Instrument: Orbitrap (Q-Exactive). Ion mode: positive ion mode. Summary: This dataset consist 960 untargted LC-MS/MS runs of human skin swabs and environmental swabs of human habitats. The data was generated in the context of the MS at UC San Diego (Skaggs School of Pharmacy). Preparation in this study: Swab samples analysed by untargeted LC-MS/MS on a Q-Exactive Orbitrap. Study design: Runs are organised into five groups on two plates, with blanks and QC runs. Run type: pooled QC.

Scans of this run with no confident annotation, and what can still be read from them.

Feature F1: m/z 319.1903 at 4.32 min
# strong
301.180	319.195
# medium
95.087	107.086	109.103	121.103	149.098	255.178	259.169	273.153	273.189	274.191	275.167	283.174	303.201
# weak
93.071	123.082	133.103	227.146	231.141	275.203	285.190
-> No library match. Formula: undetermined. Losses from the precursor: H2O to 301.180. Small ions: 107.086 C8H11+.

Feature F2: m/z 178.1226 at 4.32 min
# strong
119.049 [C8H7O+]	178.122 [C11H16NO+ precursor]
# medium
91.055 [C7H7+]	149.023	150.027
# weak
81.071 [C6H9+]	93.071	95.086 [C7H11+]	105.070 [C8H9+]	107.087	109.102 [C8H13+]	119.087	120.053	121.066	121.101	123.118	133.103	135.119	137.061	147.044	161.132	175.030
-> C11H16NO+; most likely C11H16NO as [M]+. No structure assigned. Estimated probability 0.83.
Ranked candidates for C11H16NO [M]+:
  (2-formylphenyl)methyl-trimethylazanium, C[N+](C)(C)Cc1ccccc1C=O (0.30)
  (3-formylphenyl)methyl-trimethylazanium, C[N+](C)(C)Cc1cccc(C=O)c1 (0.25)
  trimethyl(phenacyl)azanium, C[N+](C)(C)CC(=O)c1ccccc1 (0.09)
  not listed (0.36)

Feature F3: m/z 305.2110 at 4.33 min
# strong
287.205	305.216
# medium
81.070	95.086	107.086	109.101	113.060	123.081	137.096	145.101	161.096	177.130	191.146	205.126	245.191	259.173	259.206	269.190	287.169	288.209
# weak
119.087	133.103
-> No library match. Formula: undetermined. Losses from the precursor: 2 H2O to 269.190, CH2O2 to 259.206, C2H4O2 to 245.191. Small ions: 145.101 C11H13+, 137.096 C9H13O+, 113.060 C6H9O2+, 109.101 C8H13+, 107.086 C8H11+, 95.086 C7H11+, 81.070 C6H9+.

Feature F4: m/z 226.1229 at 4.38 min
# strong
91.055 [C7H7+]
# medium
226.122 [C15H16NO+ precursor]
# weak
81.070 [C6H9+]	83.086 [C6H11+]	92.058	93.070 [C7H9+]	95.086 [C7H11+]	97.065 [C6H9O+]	97.102	107.086 [C8H11+]	109.101	111.081 [C7H11O+]	121.101	125.096	131.085 [C10H11+]	148.076 [C9H10NO+]	149.133	163.148	173.133	181.101 [C14H13+]	181.159	209.153
-> Best ion formula, uncertain: C15H16NO+. Estimated probability 0.88.

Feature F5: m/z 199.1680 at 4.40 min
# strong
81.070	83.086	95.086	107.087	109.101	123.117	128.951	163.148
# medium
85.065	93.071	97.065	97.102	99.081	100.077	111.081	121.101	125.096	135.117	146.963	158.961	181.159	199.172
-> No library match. Formula: undetermined. Losses from the precursor: H2O to 181.159, 2 H2O to 163.148. Small ions: 123.117 C9H15+, 111.081 C7H11O+, 109.101 C8H13+, 99.081 C6H11O+, 97.102 C7H13+, 97.065 C6H9O+, 95.086 C7H11+, 85.065 C5H9O+, 83.086 C6H11+, 81.070 C6H9+.

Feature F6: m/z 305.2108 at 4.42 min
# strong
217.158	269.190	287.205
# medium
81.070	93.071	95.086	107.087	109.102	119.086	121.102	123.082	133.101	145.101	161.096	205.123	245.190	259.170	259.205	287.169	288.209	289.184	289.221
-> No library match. Formula: undetermined. Losses from the precursor: 2 H2O to 269.190, C2H6O to 259.170, C2H4O2 to 245.190. Small ions: 145.101 C11H13+, 133.101 C10H13+, 119.086 C9H11+, 109.102 C8H13+, 95.086 C7H11+, 81.070 C6H9+.

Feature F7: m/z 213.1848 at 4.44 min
# strong
81.070 [C6H9+]	83.086 [C6H11+]	95.086 [C7H11+]	97.102 [C7H13+]	121.101	135.117 [C10H15+]	172.169	177.164 [C13H21+]
# medium
88.076	93.070 [C7H9+]	97.065 [C6H9O+]	107.086 [C8H11+]	109.102 [C8H13+]	111.081 [C7H11O+]	125.096 [C8H13O+]	137.133 [C10H17+]	139.113	147.039	153.127 [C10H17O+]	159.021	178.167	195.177
-> C13H25O2+; most likely C13H24O2 as [M+H]+. No structure assigned. Estimated probability 0.87.

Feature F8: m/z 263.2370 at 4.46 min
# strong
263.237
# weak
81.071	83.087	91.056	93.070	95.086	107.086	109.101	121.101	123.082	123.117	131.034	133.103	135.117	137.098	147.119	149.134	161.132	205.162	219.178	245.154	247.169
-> Composition C18H31O+; not identified further.

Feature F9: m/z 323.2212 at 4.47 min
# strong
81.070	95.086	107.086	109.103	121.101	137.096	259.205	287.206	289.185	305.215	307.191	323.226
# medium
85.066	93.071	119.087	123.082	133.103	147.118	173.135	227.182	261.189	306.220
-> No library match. Formula: undetermined. Losses from the precursor: CH2O2 + H2O to 259.205. Small ions: 107.086 C8H11+, 95.086 C7H11+, 81.070 C6H9+.

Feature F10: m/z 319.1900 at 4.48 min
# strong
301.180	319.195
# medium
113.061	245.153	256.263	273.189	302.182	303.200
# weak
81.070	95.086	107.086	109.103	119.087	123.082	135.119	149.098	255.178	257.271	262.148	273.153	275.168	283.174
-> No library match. Formula: undetermined. Losses from the precursor: H2O to 301.180. Small ions: 107.086 C8H11+, 95.086 C7H11+, 81.070 C6H9+.

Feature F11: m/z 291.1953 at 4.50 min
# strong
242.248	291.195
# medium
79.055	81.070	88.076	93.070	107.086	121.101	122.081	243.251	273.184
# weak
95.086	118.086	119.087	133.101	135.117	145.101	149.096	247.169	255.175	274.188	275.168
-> Composition C18H27O3+; not identified further.

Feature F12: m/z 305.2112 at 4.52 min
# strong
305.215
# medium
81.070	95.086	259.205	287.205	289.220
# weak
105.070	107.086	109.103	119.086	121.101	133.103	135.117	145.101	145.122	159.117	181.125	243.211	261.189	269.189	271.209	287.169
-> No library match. Formula: undetermined. Small ions: 159.117 C12H15+, 145.101 C11H13+, 135.117 C10H15+, 119.086 C9H11+, 107.086 C8H11+, 105.070 C8H9+, 95.086 C7H11+, 81.070 C6H9+.

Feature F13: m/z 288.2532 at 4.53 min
# strong
116.071 [C5H10NO2+]	288.254 [C16H34NO3+ precursor]
# medium
102.055 [C4H8NO2+]
# weak
81.070	86.060	88.076 [C4H10NO+]	90.977	95.086 [C7H11+]	106.087 [C4H12NO2+]	109.101 [C8H13+]	117.074	122.081 [C4H12NO3+]	171.014	210.223	215.141	242.248 [C15H32NO+]	243.084	243.138	243.174	270.242	271.169	271.206
-> [M+H]+ of C16H33NO3; a weak lead is 2-(dodecylamino)-3-hydroxybutanoic acid, CCCCCCCCCCCCNC(C(=O)O)C(C)O or something close to it. Estimated probability 0.55.
Ranked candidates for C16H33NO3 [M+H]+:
  2-(dodecylamino)-3-hydroxybutanoic acid, CCCCCCCCCCCCNC(C(=O)O)C(C)O (0.55)
  not listed (0.45)

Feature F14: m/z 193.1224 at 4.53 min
# strong
193.122 [C12H17O2+ precursor]
# medium
137.060 [C8H9O2+]
# weak
81.071	93.070 [C7H9+]	95.086 [C7H11+]	105.070	107.049	107.086	109.065 [C7H9O+]	109.102 [C8H13+]	119.086	121.102	133.101	135.044 [C8H7O2+]	135.117	138.033	138.063	147.038	149.133 [C11H17+]	166.086	175.148	179.094
-> C12H17O2+; most likely C12H16O2 as [M+H]+. No structure assigned. Estimated probability 0.82.

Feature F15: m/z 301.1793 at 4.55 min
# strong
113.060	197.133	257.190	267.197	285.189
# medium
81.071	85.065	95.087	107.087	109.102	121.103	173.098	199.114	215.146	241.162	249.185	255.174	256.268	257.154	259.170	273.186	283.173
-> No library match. Formula: undetermined. Losses from the precursor: CO to 273.186, C2H2O to 259.170, CO2 to 257.190, CH2O2 to 255.174. Small ions: 113.060 C6H9O2+, 109.102 C8H13+, 85.065 C5H9O+, 81.071 C6H9+.
